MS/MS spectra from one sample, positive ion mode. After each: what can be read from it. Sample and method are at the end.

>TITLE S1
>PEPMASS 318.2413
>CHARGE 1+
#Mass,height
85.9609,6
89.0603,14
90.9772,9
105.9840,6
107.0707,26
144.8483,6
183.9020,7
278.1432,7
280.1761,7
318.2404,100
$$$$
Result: Tentative composition C18H33NNaO2+. Another ion of the same compound would help confirm this. Retention time: 6.7 min.

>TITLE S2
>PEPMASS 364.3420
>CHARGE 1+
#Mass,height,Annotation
80.9485,5,
89.0602,79,
90.0638,4,
90.9773,4,
107.0709,3,
133.0860,14,
151.0965,100,C6H15O4+
152.0999,8,
$$$$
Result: Tentatively 2-[2-(2-tetradecoxyethoxy)ethoxy]ethanol, CCCCCCCCCCCCCCOCCOCCOCCO or a related isomer (C20H42O4, [M+NH4]+). Class: Organooxygen compounds. Estimated probability 0.58. Retention time: 6.6 min.
Chance of each structure for C20H42O4 [M+NH4]+: 2-[2-(2-tetradecoxyethoxy)ethoxy]ethanol, CCCCCCCCCCCCCCOCCOCCOCCO 58%; something else 42%

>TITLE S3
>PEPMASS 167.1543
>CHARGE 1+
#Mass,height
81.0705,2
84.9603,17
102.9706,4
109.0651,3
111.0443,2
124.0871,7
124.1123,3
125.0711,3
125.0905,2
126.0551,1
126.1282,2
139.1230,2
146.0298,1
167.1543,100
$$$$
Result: Reads as inorganic or metal-containing ion. A better scan would help confirm this. Estimated probability 0.78. Retention time: 6.7 min.

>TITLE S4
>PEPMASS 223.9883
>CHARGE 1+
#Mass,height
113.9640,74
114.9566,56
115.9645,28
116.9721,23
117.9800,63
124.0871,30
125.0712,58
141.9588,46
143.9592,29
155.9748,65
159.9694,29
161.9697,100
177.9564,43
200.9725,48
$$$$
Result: Reads as inorganic or metal-containing ion. Estimated probability 0.80. Retention time: 6.8 min.

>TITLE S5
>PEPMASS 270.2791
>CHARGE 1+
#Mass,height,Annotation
57.0707,15,C4H9+
71.0862,16,C5H11+ (C12H25NO lost)
71.9434,4,
100.8864,4,
135.0029,6,
158.1537,34,C9H20NO+ (C8H16 lost)
176.1812,4,
184.8888,9,
193.8661,4,
228.2819,5,
252.7633,4,
270.2791,100,precursor
$$$$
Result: The ion is C17H36NO+. A better scan would help confirm this. Estimated probability 0.92. Retention time: 6.6 min.
Chance of each structure for C17H35NO [M+H]+: N-dodecylpentanamide, CCCCCCCCCCCCNC(=O)CCCC 11%; Capsi-amide, CC(=O)NCCCCCCCCCCCCC(C)C 8%; 7-methyl-N-octyloctanamide, CCCCCCCCNC(=O)CCCCCC(C)C 5%; N-Methyl hexadecanamide, CCCCCCCCCCCCCCCC(=O)NC 4%; something else 72%

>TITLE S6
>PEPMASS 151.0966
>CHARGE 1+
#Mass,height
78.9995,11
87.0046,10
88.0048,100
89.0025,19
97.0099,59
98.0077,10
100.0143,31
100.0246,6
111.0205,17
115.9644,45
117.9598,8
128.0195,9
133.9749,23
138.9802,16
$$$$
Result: Tentative composition C6H15O4+. Much of the strong signal is not assigned to this ion. Retention time: 6.7 min.

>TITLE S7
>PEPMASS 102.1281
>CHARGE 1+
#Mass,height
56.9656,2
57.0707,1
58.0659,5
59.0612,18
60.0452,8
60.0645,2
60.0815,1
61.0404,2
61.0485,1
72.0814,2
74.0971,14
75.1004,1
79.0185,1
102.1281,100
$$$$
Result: The ion is C6H16N+. Retention time: 6.6 min.

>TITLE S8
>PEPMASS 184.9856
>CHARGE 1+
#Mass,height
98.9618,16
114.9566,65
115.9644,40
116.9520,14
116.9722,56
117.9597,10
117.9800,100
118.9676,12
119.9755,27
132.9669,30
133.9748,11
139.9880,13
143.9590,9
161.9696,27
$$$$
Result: Reads as inorganic or metal-containing ion. A better scan would help confirm this. Estimated probability 0.78. Retention time: 6.7 min.

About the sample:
Instrument: Q Exactive
Study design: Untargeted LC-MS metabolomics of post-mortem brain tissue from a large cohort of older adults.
Sample: run type: blank
Dataset: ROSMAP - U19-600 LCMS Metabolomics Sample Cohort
